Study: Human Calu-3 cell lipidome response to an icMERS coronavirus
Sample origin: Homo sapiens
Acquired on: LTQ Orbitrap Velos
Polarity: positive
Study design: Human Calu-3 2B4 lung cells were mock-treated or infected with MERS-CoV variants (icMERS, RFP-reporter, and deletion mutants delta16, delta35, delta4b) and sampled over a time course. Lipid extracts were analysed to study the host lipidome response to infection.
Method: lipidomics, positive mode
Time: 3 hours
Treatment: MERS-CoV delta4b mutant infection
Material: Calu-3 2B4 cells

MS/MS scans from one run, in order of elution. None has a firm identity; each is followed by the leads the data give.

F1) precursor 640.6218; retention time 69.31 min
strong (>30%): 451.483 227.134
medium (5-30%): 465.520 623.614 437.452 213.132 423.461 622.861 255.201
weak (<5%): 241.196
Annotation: Best ion formula, uncertain: C40H82NO4+. A better scan would help confirm this.

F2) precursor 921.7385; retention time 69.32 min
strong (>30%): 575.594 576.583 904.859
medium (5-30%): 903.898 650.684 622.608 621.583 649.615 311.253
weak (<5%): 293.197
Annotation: Best ion formula, uncertain: C54H102N2O7P+. This ion alone may not settle the call.

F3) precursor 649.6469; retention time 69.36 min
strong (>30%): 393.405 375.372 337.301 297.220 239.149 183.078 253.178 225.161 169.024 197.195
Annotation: Best ion formula, uncertain: C43H85O3+. This ion alone may not settle the call.

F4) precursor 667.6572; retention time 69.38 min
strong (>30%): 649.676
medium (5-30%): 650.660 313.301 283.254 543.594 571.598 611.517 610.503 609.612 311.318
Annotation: Best ion formula, uncertain: C43H87O4+. A better scan would help confirm this.

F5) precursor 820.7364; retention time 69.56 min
strong (>30%): 521.567 [C36H73O+] 549.584 575.588
medium (5-30%): 803.784 603.631 547.613
weak (<5%): 577.574
Annotation: Ion formula C51H98NO6+; adduct and structure open. Class: Glycerolipids. A better scan would help confirm this.

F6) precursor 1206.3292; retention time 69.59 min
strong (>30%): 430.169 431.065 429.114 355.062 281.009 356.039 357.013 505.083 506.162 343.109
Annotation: Likely siloxane background ion. A better scan would help confirm this.

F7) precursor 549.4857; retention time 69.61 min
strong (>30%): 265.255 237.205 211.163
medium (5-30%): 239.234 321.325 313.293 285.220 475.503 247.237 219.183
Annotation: Ion formula C35H65O4+; adduct and structure open. A better scan would help confirm this.

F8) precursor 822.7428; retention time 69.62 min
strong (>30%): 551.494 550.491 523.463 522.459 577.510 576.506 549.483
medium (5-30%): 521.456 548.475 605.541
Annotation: Best ion formula, uncertain: C51H98NO6+. What was isolated is the M+2 isotope of that ion.

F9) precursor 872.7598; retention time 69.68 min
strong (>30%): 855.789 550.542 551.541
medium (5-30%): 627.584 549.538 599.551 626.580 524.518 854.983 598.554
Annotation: Best ion formula, uncertain: C55H100NO6+. What was isolated is the M+2 isotope of that ion.

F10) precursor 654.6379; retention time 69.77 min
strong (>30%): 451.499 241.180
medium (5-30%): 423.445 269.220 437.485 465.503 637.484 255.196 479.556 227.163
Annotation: Best ion formula, uncertain: C41H84NO4+.

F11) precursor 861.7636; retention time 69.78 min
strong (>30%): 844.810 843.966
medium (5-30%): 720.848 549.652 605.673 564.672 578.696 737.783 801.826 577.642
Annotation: Best ion formula, uncertain: C53H101N2O6+. This ion alone may not settle the call.

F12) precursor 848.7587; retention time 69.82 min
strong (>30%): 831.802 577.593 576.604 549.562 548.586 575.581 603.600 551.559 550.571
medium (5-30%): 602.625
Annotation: Best ion formula, uncertain: C53H100NO6+. What was isolated is the M+2 isotope of that ion.

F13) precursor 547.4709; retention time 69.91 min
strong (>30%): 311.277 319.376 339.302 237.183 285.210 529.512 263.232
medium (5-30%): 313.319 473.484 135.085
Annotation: Ion formula C35H63O4+; adduct and structure open. A better scan would help confirm this.

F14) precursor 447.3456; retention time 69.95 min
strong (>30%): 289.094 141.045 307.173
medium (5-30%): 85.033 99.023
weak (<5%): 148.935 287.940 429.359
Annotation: Best ion formula, uncertain: C28H47O4+. A better scan would help confirm this. Much of the strong signal is not assigned to this ion.

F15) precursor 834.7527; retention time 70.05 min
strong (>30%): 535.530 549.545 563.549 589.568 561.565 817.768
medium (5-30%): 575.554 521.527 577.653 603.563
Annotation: Best ion formula, uncertain: C52H100NO6+.

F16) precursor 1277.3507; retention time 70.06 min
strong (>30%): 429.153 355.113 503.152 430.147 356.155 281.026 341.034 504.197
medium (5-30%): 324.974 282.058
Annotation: Likely siloxane background ion. A better scan would help confirm this.

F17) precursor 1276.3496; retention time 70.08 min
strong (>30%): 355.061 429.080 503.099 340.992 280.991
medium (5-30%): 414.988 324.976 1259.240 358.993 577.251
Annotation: Likely siloxane background ion. A better scan would help confirm this.

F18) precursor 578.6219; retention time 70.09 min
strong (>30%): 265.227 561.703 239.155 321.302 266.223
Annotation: Ion formula C39H80NO+; adduct and structure open. A better scan would help confirm this.

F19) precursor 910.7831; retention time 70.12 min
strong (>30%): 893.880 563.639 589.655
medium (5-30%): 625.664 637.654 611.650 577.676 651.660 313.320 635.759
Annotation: Best ion formula, uncertain: C58H104NO6+.

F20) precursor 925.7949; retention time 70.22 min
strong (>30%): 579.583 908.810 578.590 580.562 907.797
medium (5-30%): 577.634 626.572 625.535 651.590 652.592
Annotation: Best ion formula, uncertain: C58H105N2O6+. This ion alone may not settle the call.

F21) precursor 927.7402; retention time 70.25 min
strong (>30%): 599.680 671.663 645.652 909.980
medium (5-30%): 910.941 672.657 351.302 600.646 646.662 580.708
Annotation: Ion formula C59H100NaO6+; adduct and structure open. A better scan would help confirm this.

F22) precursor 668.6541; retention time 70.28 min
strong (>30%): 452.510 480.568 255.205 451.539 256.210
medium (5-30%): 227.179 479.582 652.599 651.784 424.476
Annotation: Ion formula C42H86NO4+; adduct and structure open. A better scan would help confirm this. Much of the strong signal is not assigned to this ion.

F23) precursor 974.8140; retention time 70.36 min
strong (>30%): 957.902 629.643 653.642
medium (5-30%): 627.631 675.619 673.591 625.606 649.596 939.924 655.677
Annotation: Best ion formula, uncertain: C63H108NO6+.

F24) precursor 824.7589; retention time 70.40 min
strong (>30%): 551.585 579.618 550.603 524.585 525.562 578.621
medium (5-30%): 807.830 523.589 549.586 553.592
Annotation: Best ion formula, uncertain: C51H100NO6+. What was isolated is the M+2 isotope of that ion.

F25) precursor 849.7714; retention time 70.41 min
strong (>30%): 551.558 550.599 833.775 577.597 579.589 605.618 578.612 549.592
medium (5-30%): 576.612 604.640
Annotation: Best ion formula, uncertain: C53H102NO6+. What was isolated is the M+1 isotope of that ion.

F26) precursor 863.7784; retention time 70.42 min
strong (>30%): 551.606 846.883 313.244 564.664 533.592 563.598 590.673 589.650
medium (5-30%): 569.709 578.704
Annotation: Best ion formula, uncertain: C53H103N2O6+. This ion alone may not settle the call.

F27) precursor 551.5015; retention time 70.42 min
strong (>30%): 95.085 [C7H11+] 109.101 [C8H13+] 123.117 [C9H15+] 551.500 [C35H67O4+ precursor]
medium (5-30%): 97.101 [C7H13+] 239.237 [C16H31O+] 137.132 [C10H17+] 111.117 [C8H15+] 121.101 [C9H13+] 135.117 [C10H15+]
Annotation: Best ion formula, uncertain: C35H67O4+. A better scan would help confirm this.

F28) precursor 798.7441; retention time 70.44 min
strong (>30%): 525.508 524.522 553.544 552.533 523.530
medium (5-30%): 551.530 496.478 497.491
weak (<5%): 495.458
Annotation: Best ion formula, uncertain: C49H98NO6+. What was isolated is the M+2 isotope of that ion.

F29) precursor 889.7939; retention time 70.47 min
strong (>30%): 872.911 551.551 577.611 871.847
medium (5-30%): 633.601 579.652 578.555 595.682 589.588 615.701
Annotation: Best ion formula, uncertain: C55H105N2O6+. This ion alone may not settle the call.

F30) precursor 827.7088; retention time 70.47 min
strong (>30%): 571.580 599.612 545.573
medium (5-30%): 573.584 549.586 577.726 523.544 [C35H71O2+]
weak (<5%): 551.610 [C38H79O+] 553.611 552.592
Annotation: Ion C51H96NaO6+, likely [M+Na]+ of C51H96O6; structure open. Class: Glycerolipids. A better scan would help confirm this.
